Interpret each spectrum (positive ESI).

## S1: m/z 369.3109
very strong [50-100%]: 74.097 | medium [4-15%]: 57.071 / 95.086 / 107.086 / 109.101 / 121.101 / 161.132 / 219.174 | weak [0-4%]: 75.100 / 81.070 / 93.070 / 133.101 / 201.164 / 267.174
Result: Ranked ion formulas (unconfirmed): C21H41N2O3+, score 0.64. If C21H41N2O3+: main product ions: 161.132 C12H17+, 109.101 C8H13+, 107.086 C8H11+, 95.086 C7H11+, 74.097 C4H12N+, 57.071 C4H9+. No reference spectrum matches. Observed at 5.6 min.

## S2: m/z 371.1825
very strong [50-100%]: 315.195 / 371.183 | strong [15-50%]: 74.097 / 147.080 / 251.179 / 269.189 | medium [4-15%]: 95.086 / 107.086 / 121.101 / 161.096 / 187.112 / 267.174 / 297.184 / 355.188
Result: C20H28NaO5+; most likely C20H28O5 as [M+Na]+. No structure assigned. This ion alone may not settle the call. Confidence 0.73. Observed at 5.6 min.
Annotated peaks: m/z 371.183 precursor; m/z 297.184 C18H26NaO2+ (loss of C2H2O3); m/z 269.189 C19H25O+; m/z 251.179 C19H23+; m/z 187.112 C13H15O+; m/z 161.096 C11H13O+; m/z 147.080 C10H11O+; m/z 107.086 C8H11+; m/z 95.086 C7H11+

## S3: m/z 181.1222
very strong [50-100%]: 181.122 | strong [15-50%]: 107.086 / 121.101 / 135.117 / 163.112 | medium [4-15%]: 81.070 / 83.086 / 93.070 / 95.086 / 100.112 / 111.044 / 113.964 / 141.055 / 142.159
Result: Likely Dihydroactinidiolide, CC1(C)CCCC2(C)OC(=O)C=C12 (C11H16O2, [M+H]+). Likely class: Benzofurans. Confidence 0.79. Observed at 5.6 min.
Annotated peaks: m/z 181.122 precursor; m/z 163.112 C11H15O+ (loss of H2O); m/z 135.117 C10H15+ (loss of CH2O2); m/z 111.044 C6H7O2+ (loss of C5H10); m/z 107.086 C8H11+ (loss of C3H6O2); m/z 95.086 C7H11+ (loss of C4H6O2); m/z 93.070 C7H9+ (loss of C4H8O2); m/z 83.086 C6H11+ (loss of C5H6O2); m/z 81.070 C6H9+
Chance of each structure for C11H16O2 [M+H]+: Dihydroactinidiolide, CC1(C)CCCC2(C)OC(=O)C=C12 0.79; something else 0.21

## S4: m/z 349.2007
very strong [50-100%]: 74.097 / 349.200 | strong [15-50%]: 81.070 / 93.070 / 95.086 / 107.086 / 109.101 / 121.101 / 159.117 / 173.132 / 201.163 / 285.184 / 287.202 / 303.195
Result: C20H29O5+; most likely C20H28O5 as [M+H]+. No structure assigned. Confidence 0.74. Observed at 5.6 min.
Annotated peaks: m/z 349.200 precursor; m/z 287.202 C19H27O2+ (loss of CH2O3); m/z 201.163 C15H21+; m/z 173.132 C13H17+; m/z 109.101 C8H13+; m/z 107.086 C8H11+; m/z 95.086 C7H11+; m/z 93.070 C7H9+; m/z 81.070 C6H9+

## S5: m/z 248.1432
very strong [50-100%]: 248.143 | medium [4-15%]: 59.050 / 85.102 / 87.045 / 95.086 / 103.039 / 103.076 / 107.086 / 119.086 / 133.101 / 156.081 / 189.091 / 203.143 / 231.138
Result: By mass alone: 156.081 C11H10N+, 103.076 C5H11O2+, 95.086 C7H11+, 87.045 C4H7O2+, 85.102 C6H13+. No confident formula. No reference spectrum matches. Observed at 5.6 min.

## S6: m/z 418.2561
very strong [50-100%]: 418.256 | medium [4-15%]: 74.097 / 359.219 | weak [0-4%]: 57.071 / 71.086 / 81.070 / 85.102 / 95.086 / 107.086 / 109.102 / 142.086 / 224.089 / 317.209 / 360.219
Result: Best ion formula, uncertain: C22H37NNaO5+. This ion alone may not settle the call. Confidence 0.70. Observed at 5.7 min.
Annotated peaks: m/z 418.256 precursor; m/z 359.219 C20H32NaO4+ (loss of C2H5NO); m/z 317.209 C18H30NaO3+; m/z 224.089 C9H15NNaO4+; m/z 142.086 C7H12NO2+; m/z 109.102 C8H13+; m/z 107.086 C8H11+; m/z 95.086 C7H11+; m/z 85.102 C6H13+; m/z 81.070 C6H9+; m/z 74.097 C4H12N+; m/z 71.086 C5H11+; m/z 57.071 C4H9+

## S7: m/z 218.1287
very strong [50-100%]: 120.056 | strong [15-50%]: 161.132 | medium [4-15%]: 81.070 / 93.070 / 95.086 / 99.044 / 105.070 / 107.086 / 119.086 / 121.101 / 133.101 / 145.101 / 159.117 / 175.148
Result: Best ion formula, uncertain: C12H16N3O+. Confidence 0.59. Observed at 5.8 min.
Annotated peaks: m/z 120.056 C6H6N3+ (loss of C6H10O); m/z 119.086 C9H11+ (loss of C3H5N3O); m/z 107.086 C8H11+; m/z 105.070 C8H9+; m/z 95.086 C7H11+; m/z 93.070 C7H9+; m/z 81.070 C6H9+

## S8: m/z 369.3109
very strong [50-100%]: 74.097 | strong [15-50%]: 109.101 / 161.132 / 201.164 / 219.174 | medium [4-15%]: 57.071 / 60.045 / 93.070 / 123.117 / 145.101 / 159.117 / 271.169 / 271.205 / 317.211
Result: Ranked ion formulas (unconfirmed): C21H41N2O3+, score 0.65. If C21H41N2O3+: fragments: 201.164 C15H21+, 161.132 C12H17+, 123.117 C9H15+, 109.101 C8H13+, 93.070 C7H9+, 74.097 C4H12N+, 60.045 C2H6NO+, 57.071 C4H9+. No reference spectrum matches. Observed at 5.8 min.

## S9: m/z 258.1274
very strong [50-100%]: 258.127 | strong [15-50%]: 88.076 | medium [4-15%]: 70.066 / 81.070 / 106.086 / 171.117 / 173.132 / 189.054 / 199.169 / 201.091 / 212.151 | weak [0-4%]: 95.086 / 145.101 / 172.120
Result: By mass alone: 106.086 C4H12NO2+, 95.086 C7H11+, 88.076 C4H10NO+, 81.070 C6H9+, 70.066 C4H8N+. No confident formula. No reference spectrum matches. Observed at 5.9 min.

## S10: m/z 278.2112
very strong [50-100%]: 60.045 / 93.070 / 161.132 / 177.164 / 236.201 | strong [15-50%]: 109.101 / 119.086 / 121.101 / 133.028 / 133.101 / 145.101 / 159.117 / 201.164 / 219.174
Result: C17H28NO2+; most likely C17H27NO2 as [M+H]+. No structure assigned. Confidence 0.83. Observed at 6.0 min.
Annotated peaks: m/z 236.201 C15H26NO+ (loss of C2H2O); m/z 219.174 C15H23O+ (loss of C2H5NO); m/z 201.164 C15H21+ (loss of C2H7NO2); m/z 177.164 C13H21+; m/z 161.132 C12H17+; m/z 133.028 C8H5O2+; m/z 119.086 C9H11+; m/z 109.101 C8H13+; m/z 93.070 C7H9+; m/z 60.045 C2H6NO+

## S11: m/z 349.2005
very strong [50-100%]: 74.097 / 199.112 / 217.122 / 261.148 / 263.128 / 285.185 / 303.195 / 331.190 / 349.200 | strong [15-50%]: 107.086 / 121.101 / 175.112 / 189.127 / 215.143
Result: C20H29O5+; most likely C20H28O5 as [M+H]+. No structure assigned. Confidence 0.87. Observed at 6.0 min.
Annotated peaks: m/z 349.200 precursor; m/z 331.190 C20H27O4+ (loss of H2O); m/z 285.185 C19H25O2+ (loss of CH2O2 + H2O); m/z 263.128 C15H19O4+ (loss of C5H10O); m/z 261.148 C16H21O3+ (loss of C4H8O2); m/z 217.122 C14H17O2+; m/z 215.143 C15H19O+; m/z 199.112 C14H15O+; m/z 189.127 C13H17O+; m/z 175.112 C12H15O+; m/z 107.086 C8H11+

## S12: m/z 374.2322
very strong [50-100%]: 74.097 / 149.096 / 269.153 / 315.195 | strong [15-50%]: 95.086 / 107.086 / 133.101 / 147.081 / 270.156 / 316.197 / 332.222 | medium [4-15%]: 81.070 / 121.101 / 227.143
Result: Best ion formula, uncertain: C22H32NO4+. Confidence 0.87. Observed at 6.0 min.
Annotated peaks: m/z 332.222 C20H30NO3+ (loss of C2H2O); m/z 227.143 C16H19O+; m/z 149.096 C10H13O+; m/z 147.081 C10H11O+; m/z 107.086 C8H11+; m/z 95.086 C7H11+; m/z 81.070 C6H9+; m/z 74.097 C4H12N+

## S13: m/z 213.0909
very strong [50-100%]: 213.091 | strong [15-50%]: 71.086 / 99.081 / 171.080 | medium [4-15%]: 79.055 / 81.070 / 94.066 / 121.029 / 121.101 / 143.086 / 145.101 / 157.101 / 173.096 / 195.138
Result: The ion is C14H13O2+. Observed at 6.0 min.

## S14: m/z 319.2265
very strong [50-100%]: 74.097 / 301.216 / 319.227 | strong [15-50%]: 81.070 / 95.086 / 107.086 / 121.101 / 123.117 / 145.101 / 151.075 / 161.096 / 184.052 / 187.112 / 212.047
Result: C20H31O3+; most likely C20H30O3 as [M+H]+. No structure assigned. Confidence 0.76. Observed at 6.0 min.
Annotated peaks: m/z 319.227 precursor; m/z 187.112 C13H15O+; m/z 161.096 C11H13O+; m/z 151.075 C9H11O2+; m/z 123.117 C9H15+; m/z 107.086 C8H11+; m/z 95.086 C7H11+; m/z 81.070 C6H9+

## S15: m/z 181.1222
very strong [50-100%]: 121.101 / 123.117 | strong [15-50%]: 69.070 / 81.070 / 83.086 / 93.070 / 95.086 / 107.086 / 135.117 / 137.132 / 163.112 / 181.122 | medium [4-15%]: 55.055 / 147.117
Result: C11H17O2+; most likely C11H16O2 as [M+H]+. No structure assigned. Confidence 0.85. Observed at 6.0 min.
Annotated peaks: m/z 181.122 precursor; m/z 163.112 C11H15O+ (loss of H2O); m/z 137.132 C10H17+ (loss of CO2); m/z 135.117 C10H15+ (loss of CH2O2); m/z 123.117 C9H15+ (loss of C2H2O2); m/z 107.086 C8H11+ (loss of C3H6O2); m/z 95.086 C7H11+ (loss of C4H6O2); m/z 93.070 C7H9+ (loss of C4H8O2); m/z 83.086 C6H11+ (loss of C5H6O2); m/z 81.070 C6H9+; m/z 69.070 C5H9+; m/z 55.055 C4H7+
Chance of each structure for C11H16O2 [M+H]+: Dihydroactinidiolide, CC1(C)CCCC2(C)OC(=O)C=C12 0.27; CC1=C(C)C2(C)CC(=O)OC2(C)C1 0.04; something else 0.69

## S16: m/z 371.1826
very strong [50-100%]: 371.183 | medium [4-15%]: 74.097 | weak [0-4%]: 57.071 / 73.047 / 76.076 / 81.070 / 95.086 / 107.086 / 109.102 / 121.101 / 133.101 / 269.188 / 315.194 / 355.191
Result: C20H28NaO5+; most likely C20H28O5 as [M+Na]+. No structure assigned. Observed at 6.1 min.

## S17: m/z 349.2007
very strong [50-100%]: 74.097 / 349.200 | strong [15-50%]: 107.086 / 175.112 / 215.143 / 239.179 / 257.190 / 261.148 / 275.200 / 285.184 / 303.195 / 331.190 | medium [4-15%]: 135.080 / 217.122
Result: C20H29O5+; most likely C20H28O5 as [M+H]+. No structure assigned. Confidence 0.92. Observed at 6.1 min.
Annotated peaks: m/z 349.200 precursor; m/z 331.190 C20H27O4+ (loss of H2O); m/z 303.195 C19H27O3+ (loss of CH2O2); m/z 285.184 C19H25O2+ (loss of CH2O2 + H2O); m/z 261.148 C16H21O3+ (loss of C4H8O2); m/z 257.190 C18H25O+ (loss of C2H4O4); m/z 239.179 C18H23+; m/z 217.122 C14H17O2+; m/z 215.143 C15H19O+; m/z 175.112 C12H15O+; m/z 135.080 C9H11O+; m/z 107.086 C8H11+

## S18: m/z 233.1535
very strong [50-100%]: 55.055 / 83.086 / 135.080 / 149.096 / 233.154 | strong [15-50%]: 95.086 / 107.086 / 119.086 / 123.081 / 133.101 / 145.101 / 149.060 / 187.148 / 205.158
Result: C15H21O2+; most likely C15H20O2 as [M+H]+. No structure assigned. Confidence 0.85. Observed at 6.1 min.
Annotated peaks: m/z 233.154 precursor; m/z 205.158 C14H21O+ (loss of CO); m/z 187.148 C14H19+ (loss of CH2O2); m/z 149.096 C10H13O+ (loss of C5H8O); m/z 149.060 C9H9O2+ (loss of C6H12); m/z 135.080 C9H11O+ (loss of C6H10O); m/z 123.081 C8H11O+; m/z 119.086 C9H11+; m/z 107.086 C8H11+; m/z 95.086 C7H11+; m/z 83.086 C6H11+; m/z 55.055 C4H7+
Chance of each structure for C15H20O2 [M+H]+: Isovelleral, CC1(C)CC2C=C(C=O)C3(C=O)CC3(C)C2C1 0.26; CC1=C(C=O)C2(C)CCCC(C)(C)C2=CC1=O 0.06; something else 0.68

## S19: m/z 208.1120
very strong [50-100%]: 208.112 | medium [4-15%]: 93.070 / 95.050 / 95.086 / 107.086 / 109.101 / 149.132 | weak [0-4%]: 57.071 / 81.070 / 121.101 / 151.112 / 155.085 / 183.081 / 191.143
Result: Best ion formula, uncertain: C15H14N+. Observed at 6.1 min.

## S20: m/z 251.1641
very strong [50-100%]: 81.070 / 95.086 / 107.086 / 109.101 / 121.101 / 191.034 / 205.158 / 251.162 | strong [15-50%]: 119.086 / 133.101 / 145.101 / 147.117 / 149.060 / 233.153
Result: Neutral losses: H2O to 233.153, CH2O2 to 205.158. By mass alone: 119.086 C9H11+, 109.101 C8H13+, 107.086 C8H11+, 95.086 C7H11+, 81.070 C6H9+. No confident formula. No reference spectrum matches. Observed at 6.1 min.

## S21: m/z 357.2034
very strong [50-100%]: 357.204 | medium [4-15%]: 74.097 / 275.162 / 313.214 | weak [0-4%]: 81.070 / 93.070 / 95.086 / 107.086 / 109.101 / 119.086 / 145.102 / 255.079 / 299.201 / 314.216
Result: C20H30NaO4+; most likely C20H30O4 as [M+Na]+. No structure assigned. Confidence 0.94. Observed at 6.1 min.
Annotated peaks: m/z 357.204 precursor; m/z 313.214 C19H30NaO2+ (loss of CO2); m/z 299.201 C20H27O2+ (loss of H3NaO2); m/z 275.162 C15H24NaO3+ (loss of C5H6O); m/z 119.086 C9H11+; m/z 109.101 C8H13+; m/z 107.086 C8H11+; m/z 95.086 C7H11+; m/z 93.070 C7H9+; m/z 81.070 C6H9+

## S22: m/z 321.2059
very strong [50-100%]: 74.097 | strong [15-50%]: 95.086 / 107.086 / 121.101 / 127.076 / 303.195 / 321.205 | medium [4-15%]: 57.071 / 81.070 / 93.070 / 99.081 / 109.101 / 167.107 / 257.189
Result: C19H29O4+; most likely C19H28O4 as [M+H]+. No structure assigned. Confidence 0.80. Observed at 6.1 min.
Annotated peaks: m/z 321.205 precursor; m/z 303.195 C19H27O3+ (loss of H2O); m/z 167.107 C10H15O2+; m/z 127.076 C7H11O2+; m/z 109.101 C8H13+; m/z 107.086 C8H11+; m/z 99.081 C6H11O+; m/z 95.086 C7H11+; m/z 93.070 C7H9+; m/z 81.070 C6H9+; m/z 57.071 C4H9+
Chance of each structure for C19H28O4 [M+H]+: CC1(C(=O)O)CCCC2(C)C3CCC4(O)CC3(CCC12)CC4=O 0.10; 3-HYDROXY-4-(SUCCIN-2-YL)-CARYOLANE delta-LACTONE, CC12CCC3C(CC3(C)C)C3(C1)OC(=O)CC(C(=O)O)C3CC2 0.03; CC1(C(=O)O)CCCC2(C)C3CCC4CC3(CCC12)CC(=O)O4 0.03; something else 0.84

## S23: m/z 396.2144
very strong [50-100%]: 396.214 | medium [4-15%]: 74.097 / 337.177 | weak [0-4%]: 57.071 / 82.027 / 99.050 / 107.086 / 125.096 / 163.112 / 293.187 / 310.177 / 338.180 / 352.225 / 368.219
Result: C22H31NNaO4+; most likely C22H31NO4 as [M+Na]+. No structure assigned. Confidence 0.77. Observed at 6.2 min.
Annotated peaks: m/z 396.214 precursor; m/z 368.219 C21H31NNaO3+ (loss of CO); m/z 352.225 C21H31NNaO2+ (loss of CO2); m/z 337.177 C20H26NaO3+ (loss of C2H5NO); m/z 293.187 C19H26NaO+; m/z 163.112 C11H15O+; m/z 125.096 C8H13O+; m/z 107.086 C8H11+; m/z 82.027 C2H5NNaO+; m/z 74.097 C4H12N+; m/z 57.071 C4H9+

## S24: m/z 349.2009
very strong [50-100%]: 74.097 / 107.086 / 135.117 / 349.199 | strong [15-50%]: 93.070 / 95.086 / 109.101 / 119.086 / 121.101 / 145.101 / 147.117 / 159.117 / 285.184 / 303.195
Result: Neutral losses: CH2O2 to 303.195. By mass alone: 135.117 C10H15+, 119.086 C9H11+, 109.101 C8H13+, 107.086 C8H11+, 95.086 C7H11+, 93.070 C7H9+, 74.097 C4H12N+. No confident formula. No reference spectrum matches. Observed at 6.2 min.

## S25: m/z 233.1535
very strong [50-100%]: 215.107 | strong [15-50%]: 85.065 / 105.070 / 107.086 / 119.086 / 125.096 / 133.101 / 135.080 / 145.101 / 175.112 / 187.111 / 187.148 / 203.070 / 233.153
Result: The ion is C15H21O2+. Confidence 1.00. Observed at 6.2 min.
Annotated peaks: m/z 233.153 precursor; m/z 187.148 C14H19+ (loss of CH2O2); m/z 187.111 C13H15O+ (loss of C2H6O); m/z 175.112 C12H15O+ (loss of C3H6O); m/z 135.080 C9H11O+ (loss of C6H10O); m/z 125.096 C8H13O+; m/z 119.086 C9H11+; m/z 107.086 C8H11+; m/z 105.070 C8H9+; m/z 85.065 C5H9O+
Chance of each structure for C15H20O2 [M+H]+: C=C1C(=O)OC2CC3(C)CCCC(=C)C3CC12 0.30; something else 0.70

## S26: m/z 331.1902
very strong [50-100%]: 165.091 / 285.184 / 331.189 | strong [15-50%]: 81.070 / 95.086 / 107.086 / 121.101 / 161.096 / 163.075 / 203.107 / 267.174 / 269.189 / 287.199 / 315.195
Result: Neutral losses: CH2O2 to 285.184, CH2O2 + H2O to 267.174. By mass alone: 161.096 C11H13O+, 107.086 C8H11+, 95.086 C7H11+, 81.070 C6H9+. No confident formula. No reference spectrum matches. Observed at 6.2 min.

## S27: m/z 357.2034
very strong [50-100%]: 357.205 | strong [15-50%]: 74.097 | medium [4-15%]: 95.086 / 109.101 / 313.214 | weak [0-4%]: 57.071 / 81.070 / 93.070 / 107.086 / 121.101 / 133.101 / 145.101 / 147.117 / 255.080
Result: C20H30NaO4+; most likely C20H30O4 as [M+Na]+. No structure assigned. Confidence 0.95. Observed at 6.2 min.
Annotated peaks: m/z 357.205 precursor; m/z 313.214 C19H30NaO2+ (loss of CO2); m/z 109.101 C8H13+; m/z 107.086 C8H11+; m/z 95.086 C7H11+; m/z 93.070 C7H9+; m/z 81.070 C6H9+; m/z 57.071 C4H9+

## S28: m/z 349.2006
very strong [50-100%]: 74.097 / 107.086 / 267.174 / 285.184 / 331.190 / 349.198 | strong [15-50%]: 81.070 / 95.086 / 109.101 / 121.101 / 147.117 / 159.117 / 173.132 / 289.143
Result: Neutral losses: H2O to 331.190, CH2O2 + H2O to 285.184. By mass alone: 173.132 C13H17+, 109.101 C8H13+, 107.086 C8H11+, 95.086 C7H11+, 81.070 C6H9+, 74.097 C4H12N+. No confident formula. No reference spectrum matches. Observed at 6.3 min.

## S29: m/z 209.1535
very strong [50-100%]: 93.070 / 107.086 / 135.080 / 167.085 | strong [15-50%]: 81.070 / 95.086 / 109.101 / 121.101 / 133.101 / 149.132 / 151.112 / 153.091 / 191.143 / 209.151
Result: The ion is C13H21O2+. Confidence 1.00. Observed at 6.3 min.
Annotated peaks: m/z 209.151 precursor; m/z 191.143 C13H19O+ (loss of H2O); m/z 153.091 C9H13O2+ (loss of C4H8); m/z 151.112 C10H15O+ (loss of C3H6O); m/z 149.132 C11H17+ (loss of C2H4O2); m/z 135.080 C9H11O+ (loss of C4H10O); m/z 109.101 C8H13+; m/z 107.086 C8H11+; m/z 95.086 C7H11+; m/z 93.070 C7H9+; m/z 81.070 C6H9+

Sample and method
Source given for the study: environmental samples
Mass spectrometer: Q Exactive HF
Preparation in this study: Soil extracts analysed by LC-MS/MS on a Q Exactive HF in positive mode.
Material: forest soil
Setting: forest
Method: positive mode LC-MS/MS, Q Exactive HF
Title: Tuebingen Forest Soil Meta-Metabolome
Accession: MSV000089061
